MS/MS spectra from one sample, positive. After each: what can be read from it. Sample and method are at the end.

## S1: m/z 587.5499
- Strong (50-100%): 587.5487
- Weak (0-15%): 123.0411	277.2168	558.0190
Composition C36H72N2NaO2+; not identified further. This ion alone may not settle the call. RT 9.7 min.

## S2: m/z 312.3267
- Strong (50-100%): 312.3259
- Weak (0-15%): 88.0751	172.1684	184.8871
Ion C20H42NO+, likely [M+H]+ of C20H41NO; structure open. RT 9.8 min.

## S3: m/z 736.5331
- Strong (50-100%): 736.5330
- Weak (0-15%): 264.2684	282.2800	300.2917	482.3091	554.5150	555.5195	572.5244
Ion formula probably C40H75NNaO9+. This scan alone may not settle the call. RT 10.0 min.
Fragment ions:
264.2684 = C18H34N+
282.2800 = C18H36NO+
482.3091 = C24H45NNaO7+
554.5150 = C34H68NO4+ (C6H7NaO5 lost)
572.5244 = C34H70NO5+ (C6H5NaO4 lost)
736.5330 = C40H75NNaO9+ precursor

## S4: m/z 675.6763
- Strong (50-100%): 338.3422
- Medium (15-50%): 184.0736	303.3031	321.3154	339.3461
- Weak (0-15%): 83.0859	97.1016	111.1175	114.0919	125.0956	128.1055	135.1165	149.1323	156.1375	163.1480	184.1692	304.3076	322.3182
Ion formula probably C44H87N2O2+. RT 9.8 min.
Fragment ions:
83.0859 = C6H11+
97.1016 = C7H13+
111.1175 = C8H15+
135.1165 = C10H15+
149.1323 = C11H17+
163.1480 = C12H19+
321.3154 = C22H41O+
338.3422 = C22H44NO+

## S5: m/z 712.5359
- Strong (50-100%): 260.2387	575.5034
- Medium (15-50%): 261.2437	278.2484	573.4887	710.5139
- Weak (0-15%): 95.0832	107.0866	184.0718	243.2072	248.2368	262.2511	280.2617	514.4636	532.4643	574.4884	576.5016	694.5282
A weak lead: HexCer 34:3;O3, C40H73NO9, [M+H]+. This scan alone may not settle the call. RT 9.6 min.
Fragment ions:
107.0866 = C8H11+
248.2368 = C17H30N+
260.2387 = C18H30N+
278.2484 = C18H32NO+
514.4636 = C34H60NO2+ (C6H14O7 lost)
532.4643 = C38H60O+•
573.4887 = C37H65O4+ (C3H9NO5 lost)
575.5034 = C37H67O4+ (C3H7NO5 lost)
576.5016 = C36H66NO4+ (C4H8O5 lost)
694.5282 = C40H72NO8+ (H2O lost)

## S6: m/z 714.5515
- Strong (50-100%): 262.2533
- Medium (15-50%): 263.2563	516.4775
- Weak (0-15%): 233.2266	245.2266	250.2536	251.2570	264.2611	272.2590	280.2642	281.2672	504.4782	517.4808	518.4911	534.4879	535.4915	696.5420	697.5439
A weak lead: HexCer 34:2;O3, C40H75NO9, [M+H]+. RT 10.0 min.
Fragment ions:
233.2266 = C17H29+
245.2266 = C18H29+
250.2536 = C17H32N+
262.2533 = C18H32N+
272.2590 = C16H34NO2+
280.2642 = C18H34NO+
504.4782 = C33H62NO2+
516.4775 = C34H62NO2+ (C6H14O7 lost)
534.4879 = C34H64NO3+ (C6H12O6 lost)
696.5420 = C40H74NO8+ (H2O lost)

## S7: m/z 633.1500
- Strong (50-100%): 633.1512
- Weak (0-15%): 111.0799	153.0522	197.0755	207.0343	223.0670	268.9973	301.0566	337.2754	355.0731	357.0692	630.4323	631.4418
Reads as siloxane background ion. This scan alone may not settle the call. RT 9.6 min.

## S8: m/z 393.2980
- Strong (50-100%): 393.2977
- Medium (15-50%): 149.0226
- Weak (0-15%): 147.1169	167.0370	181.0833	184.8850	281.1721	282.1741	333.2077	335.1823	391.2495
Ion formula probably C22H42NaO4+. RT 9.8 min.

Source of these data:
Source given for the study: food metagenome
MS platform: maXis
Study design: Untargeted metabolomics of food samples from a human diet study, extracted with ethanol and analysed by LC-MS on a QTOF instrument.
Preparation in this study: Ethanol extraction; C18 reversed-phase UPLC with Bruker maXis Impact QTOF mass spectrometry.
Method: C18 RP-UPLC, Bruker maXis Impact QTOF
Material: food
Extract: ethanol
Study: ONR - Human Diet - QTOF
MassIVE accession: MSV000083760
